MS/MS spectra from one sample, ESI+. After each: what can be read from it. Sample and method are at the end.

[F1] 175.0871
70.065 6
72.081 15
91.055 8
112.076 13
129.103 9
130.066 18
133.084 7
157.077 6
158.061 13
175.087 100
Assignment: Ion formula probably C10H11N2O+. Energy setting: 30.

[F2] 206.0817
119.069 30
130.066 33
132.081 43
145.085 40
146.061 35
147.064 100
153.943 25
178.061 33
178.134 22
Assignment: Composition C11H12NO3+; not identified further. Energy setting: 50.

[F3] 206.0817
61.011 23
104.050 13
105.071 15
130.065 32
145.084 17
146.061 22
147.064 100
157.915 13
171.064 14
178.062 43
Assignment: Ion formula probably C11H12NO3+. A better scan would help confirm this. Much of the strong signal is not assigned to this ion. Energy setting: 50.

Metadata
Organism: Bacteroides uniformis
Instrument: Thermo Orbitrap Exploris 480
Study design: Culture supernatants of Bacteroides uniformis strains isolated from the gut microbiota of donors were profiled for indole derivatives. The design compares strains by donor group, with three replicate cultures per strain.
Sample metadata: strain: strain A9; medium: tryptic soy broth; material: culture supernatant; condition: Control; chromatography: Reversed phase; CORTECS UPLC T3 (50 x 2.1mm, 1.6um)
Project: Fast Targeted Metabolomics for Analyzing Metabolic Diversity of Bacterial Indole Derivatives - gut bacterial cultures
